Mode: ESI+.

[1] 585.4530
81.0704	11 (C6H9+)
95.0858	15 (C7H11+)
109.1015	15 (C8H13+)
123.1166	12 (C9H15+)
135.1164	13 (C10H15+)
307.2252	15
335.1975	12
335.2382	25
567.4397	12 (C37H59O4+ loss of H2O)
585.4509	100 (C37H61O5+ (precursor))
Call: The ion is C37H61O5+. A better scan would help confirm this. Estimated probability 0.94. Retention time: 548 s.

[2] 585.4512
81.0704	14 (C6H9+)
95.0858	14 (C7H11+)
109.1014	12 (C8H13+)
121.1013	14 (C9H13+)
135.1167	12 (C10H15+)
147.1164	13 (C11H15+)
309.2433	13 (C19H33O3+)
335.1652	13
567.4425	19 (C37H59O4+ loss of H2O)
585.4490	100 (C37H61O5+ (precursor))
Call: Tentative composition C37H61O5+. Retention time: 535 s.

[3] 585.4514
81.0703	10 (C6H9+)
95.0860	13 (C7H11+)
109.1014	12 (C8H13+)
121.1010	12 (C9H13+)
161.1323	10 (C12H17+)
335.1944	13
335.2306	11
493.3990	10
567.4434	18 (C37H59O4+ loss of H2O)
585.4496	100 (C37H61O5+ (precursor))
Call: Tentative composition C37H61O5+. Retention time: 543 s.

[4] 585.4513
81.0705	14 (C6H9+)
95.0860	16 (C7H11+)
109.1013	11 (C8H13+)
121.1014	13 (C9H13+)
135.1166	11 (C10H15+)
307.2268	13 (C19H31O3+)
335.1808	16
335.2552	16
567.4443	10 (C37H59O4+ loss of H2O)
585.4516	100 (C37H61O5+ (precursor))
Call: Tentative composition C37H61O5+. Estimated probability 0.64. Retention time: 538 s.

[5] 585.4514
81.0704	13 (C6H9+)
95.0859	15 (C7H11+)
121.1011	18 (C9H13+)
133.1010	12 (C10H13+)
159.1167	13 (C12H15+)
173.1323	12 (C13H17+)
335.1605	15
335.2550	18
567.4362	13
585.4497	100 (C37H61O5+ (precursor))
Call: Tentative composition C37H61O5+. Estimated probability 0.83. Retention time: 532 s.

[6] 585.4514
95.0860	13 (C7H11+)
121.1011	14 (C9H13+)
133.1010	15 (C10H13+)
135.1165	15 (C10H15+)
261.2216	12 (C18H29O+)
307.2259	13 (C19H31O3+)
335.1745	18
493.4046	13 (C34H53O2+ loss of C3H8O3)
567.4411	12 (C37H59O4+ loss of H2O)
585.4509	100 (C37H61O5+ (precursor))
Call: Tentative composition C37H61O5+. Estimated probability 0.81. Retention time: 536 s.

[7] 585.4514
81.0704	15 (C6H9+)
95.0859	21 (C7H11+)
109.1014	11 (C8H13+)
121.1013	14 (C9H13+)
307.2250	15
309.2413	11 (C19H33O3+)
335.2272	11
493.4032	14 (C34H53O2+ loss of C3H8O3)
567.4431	15 (C37H59O4+ loss of H2O)
585.4510	100 (C37H61O5+ (precursor))
Call: Tentative composition C37H61O5+. Estimated probability 0.74. Retention time: 550 s.

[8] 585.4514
81.0704	16 (C6H9+)
95.0860	20 (C7H11+)
109.1011	13 (C8H13+)
121.1013	11 (C9H13+)
147.1169	11 (C11H15+)
261.2205	11 (C18H29O+)
271.9086	10
335.2634	31
567.4399	15 (C37H59O4+ loss of H2O)
585.4507	100 (C37H61O5+ (precursor))
Call: Tentative composition C37H61O5+. Estimated probability 0.82. Retention time: 555 s.

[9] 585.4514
67.0549	11 (C5H7+)
81.0704	13 (C6H9+)
95.0857	20 (C7H11+)
109.1014	10 (C8H13+)
131.0857	11 (C10H11+)
135.1165	13 (C10H15+)
147.1170	12 (C11H15+)
335.2135	22
493.4058	12 (C34H53O2+ loss of C3H8O3)
585.4513	100 (C37H61O5+ (precursor))
Call: Tentative composition C37H61O5+. Estimated probability 0.74. Retention time: 546 s.

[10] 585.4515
81.0703	12 (C6H9+)
95.0857	12 (C7H11+)
109.1014	13 (C8H13+)
123.1169	10 (C9H15+)
135.1166	13 (C10H15+)
147.1165	11 (C11H15+)
307.2267	12 (C19H31O3+)
335.1595	15
567.4366	11
585.4500	100 (C37H61O5+ (precursor))
Call: Tentative composition C37H61O5+. Estimated probability 0.59. Retention time: 531 s.

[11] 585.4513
81.0705	13 (C6H9+)
95.0861	13 (C7H11+)
109.1013	11 (C8H13+)
121.1015	12 (C9H13+)
133.1016	10 (C10H13+)
135.1170	15 (C10H15+)
307.2281	13 (C19H31O3+)
335.2559	25
567.4400	13 (C37H59O4+ loss of H2O)
585.4504	100 (C37H61O5+ (precursor))
Call: The ion is C37H61O5+. Estimated probability 0.96. Retention time: 549 s.

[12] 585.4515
67.0549	8 (C5H7+)
81.0704	12 (C6H9+)
109.1016	11 (C8H13+)
121.1012	9 (C9H13+)
133.1007	11 (C10H13+)
135.1170	9 (C10H15+)
233.1889	12
335.2593	32 (C21H35O3+)
567.4372	12
585.4500	100 (C37H61O5+ (precursor))
Call: Tentative composition C37H61O5+. Estimated probability 0.81. Retention time: 549 s.

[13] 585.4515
81.0705	12 (C6H9+)
95.0859	16 (C7H11+)
121.1012	15 (C9H13+)
149.1324	11 (C11H17+)
307.2269	21 (C19H31O3+)
309.2415	11 (C19H33O3+)
335.1825	18
335.2552	19
567.4384	14 (C37H59O4+ loss of H2O)
585.4507	100 (C37H61O5+ (precursor))
Call: Tentative composition C37H61O5+. Retention time: 539 s.

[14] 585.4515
81.0700	13 (C6H9+)
95.0858	22 (C7H11+)
121.1011	12 (C9H13+)
135.1165	15 (C10H15+)
159.1166	10 (C12H15+)
307.2269	12 (C19H31O3+)
335.1927	11
335.2324	17
567.4360	13
585.4504	100 (C37H61O5+ (precursor))
Call: Tentative composition C37H61O5+. Retention time: 543 s.

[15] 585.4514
81.0704	11 (C6H9+)
95.0859	11 (C7H11+)
121.1009	13 (C9H13+)
133.1012	9 (C10H13+)
135.1168	11 (C10H15+)
307.2259	10 (C19H31O3+)
335.2550	30
493.4012	10
567.4432	11 (C37H59O4+ loss of H2O)
585.4519	100 (C37H61O5+ (precursor))
Call: Tentative composition C37H61O5+. Estimated probability 0.81. Retention time: 553 s.

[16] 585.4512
81.0704	11 (C6H9+)
95.0861	21 (C7H11+)
109.1012	16 (C8H13+)
121.1012	17 (C9H13+)
135.1168	10 (C10H15+)
335.1731	18
335.2592	10 (C21H35O3+)
493.4031	10 (C34H53O2+ loss of C3H8O3)
567.4404	14 (C37H59O4+ loss of H2O)
585.4512	100 (C37H61O5+ (precursor))
Call: Tentative composition C37H61O5+. Retention time: 535 s.

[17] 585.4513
81.0703	11 (C6H9+)
95.0860	11 (C7H11+)
109.1015	14 (C8H13+)
121.1012	11 (C9H13+)
135.1169	11 (C10H15+)
233.1896	10 (C16H25O+)
307.2252	15
335.1743	16
567.4412	14 (C37H59O4+ loss of H2O)
585.4500	100 (C37H61O5+ (precursor))
Call: Tentative composition C37H61O5+. Estimated probability 0.74. Retention time: 537 s.

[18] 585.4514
81.0704	13 (C6H9+)
95.0861	13 (C7H11+)
109.1013	10 (C8H13+)
133.1012	15 (C10H13+)
135.1169	10 (C10H15+)
259.2052	10 (C18H27O+)
335.2049	12
335.2598	19 (C21H35O3+)
567.4445	13
585.4495	100 (C37H61O5+ (precursor))
Call: Tentative composition C37H61O5+. Estimated probability 0.81. Retention time: 540 s.

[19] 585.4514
81.0703	27 (C6H9+)
95.0861	23 (C7H11+)
107.0858	12 (C8H11+)
109.1014	17 (C8H13+)
121.1013	15 (C9H13+)
135.1167	14 (C10H15+)
147.1167	13 (C11H15+)
307.2258	19 (C19H31O3+)
567.4412	15 (C37H59O4+ loss of H2O)
585.4504	100 (C37H61O5+ (precursor))
Call: Tentative composition C37H61O5+. Retention time: 538 s.

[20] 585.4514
81.0703	13 (C6H9+)
121.1014	13 (C9H13+)
133.1010	12 (C10H13+)
147.1170	13 (C11H15+)
335.1813	13
335.2223	13 (C20H31O4+)
335.2564	13
493.4048	12 (C34H53O2+ loss of C3H8O3)
567.4451	14
585.4490	100 (C37H61O5+ (precursor))
Call: The ion is C37H61O5+. Estimated probability 0.99. Retention time: 542 s.

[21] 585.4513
81.0702	15 (C6H9+)
95.0859	14 (C7H11+)
109.1009	16 (C8H13+)
135.1169	10 (C10H15+)
149.1326	10 (C11H17+)
335.2182	14
335.2611	26
493.4047	11 (C34H53O2+ loss of C3H8O3)
567.4377	12
585.4503	100 (C37H61O5+ (precursor))
Call: Tentative composition C37H61O5+. A better scan would help confirm this. Estimated probability 0.79. Retention time: 551 s.

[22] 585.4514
81.0704	13 (C6H9+)
95.0857	15 (C7H11+)
109.1015	15 (C8H13+)
135.1169	11 (C10H15+)
159.1170	12 (C12H15+)
215.1784	11
335.1674	13
493.4000	12
567.4407	16 (C37H59O4+ loss of H2O)
585.4490	100 (C37H61O5+ (precursor))
Call: Tentative composition C37H61O5+. Retention time: 533 s.

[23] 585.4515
81.0704	14 (C6H9+)
95.0860	15 (C7H11+)
109.1010	11 (C8H13+)
121.1014	12 (C9H13+)
135.1166	13 (C10H15+)
147.1167	12 (C11H15+)
335.2061	20
493.4042	10 (C34H53O2+ loss of C3H8O3)
567.4422	11 (C37H59O4+ loss of H2O)
585.4506	100 (C37H61O5+ (precursor))
Call: Tentative composition C37H61O5+. Estimated probability 0.87. Retention time: 541 s.

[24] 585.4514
81.0704	15 (C6H9+)
95.0858	16 (C7H11+)
119.0854	10 (C9H11+)
121.1011	12 (C9H13+)
135.1167	13 (C10H15+)
307.2266	12 (C19H31O3+)
335.1711	12
335.2127	19
567.4398	17 (C37H59O4+ loss of H2O)
585.4503	100 (C37H61O5+ (precursor))
Call: Tentative composition C37H61O5+. Estimated probability 0.79. Retention time: 536 s.

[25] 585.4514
81.0703	13 (C6H9+)
95.0857	15 (C7H11+)
123.1169	14 (C9H15+)
133.1009	11 (C10H13+)
135.1164	12 (C10H15+)
147.1163	13 (C11H15+)
335.2191	12
335.2613	28
567.4412	17 (C37H59O4+ loss of H2O)
585.4514	100 (C37H61O5+ (precursor))
Call: Tentative composition C37H61O5+. Estimated probability 0.81. Retention time: 550 s.

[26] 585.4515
95.0859	16 (C7H11+)
107.0863	10 (C8H11+)
109.1011	12 (C8H13+)
121.1014	17 (C9H13+)
271.8730	13
307.2277	13 (C19H31O3+)
335.2179	19
335.2555	12
567.4393	11 (C37H59O4+ loss of H2O)
585.4498	100 (C37H61O5+ (precursor))
Call: Tentative composition C37H61O5+. Estimated probability 0.83. Retention time: 547 s.

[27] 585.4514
67.0549	10 (C5H7+)
95.0858	14 (C7H11+)
109.1015	10 (C8H13+)
133.1011	10 (C10H13+)
135.1168	12 (C10H15+)
307.2260	11 (C19H31O3+)
335.1729	20
493.4044	11 (C34H53O2+ loss of C3H8O3)
567.4401	18 (C37H59O4+ loss of H2O)
585.4489	100 (C37H61O5+ (precursor))
Call: Tentative composition C37H61O5+. Estimated probability 0.82. Retention time: 532 s.

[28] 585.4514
81.0703	13 (C6H9+)
95.0858	21 (C7H11+)
121.1013	14 (C9H13+)
135.1166	13 (C10H15+)
147.1168	11 (C11H15+)
261.2224	10 (C18H29O+)
307.2274	18 (C19H31O3+)
335.2367	14
493.4037	13 (C34H53O2+ loss of C3H8O3)
585.4506	100 (C37H61O5+ (precursor))
Call: Tentative composition C37H61O5+. Estimated probability 0.81. Retention time: 553 s.

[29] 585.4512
81.0704	16 (C6H9+)
95.0861	14 (C7H11+)
109.1012	10 (C8H13+)
135.1167	11 (C10H15+)
161.1326	8 (C12H17+)
215.1796	10 (C16H23+)
335.2278	10
335.2657	20
567.4405	16 (C37H59O4+ loss of H2O)
585.4514	100 (C37H61O5+ (precursor))
Call: Tentative composition C37H61O5+. Estimated probability 0.68. Retention time: 554 s.

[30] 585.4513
81.0705	15 (C6H9+)
119.0856	11 (C9H11+)
121.1014	15 (C9H13+)
135.1170	12 (C10H15+)
147.1167	11 (C11H15+)
215.1795	13 (C16H23+)
309.2433	11 (C19H33O3+)
335.1935	18
567.4397	14 (C37H59O4+ loss of H2O)
585.4504	100 (C37H61O5+ (precursor))
Call: Tentative composition C37H61O5+. Estimated probability 0.78. Retention time: 552 s.

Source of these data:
Organism or sample type: Desmodium canadense
Mass spectrometer: Orbitrap Fusion
Sample: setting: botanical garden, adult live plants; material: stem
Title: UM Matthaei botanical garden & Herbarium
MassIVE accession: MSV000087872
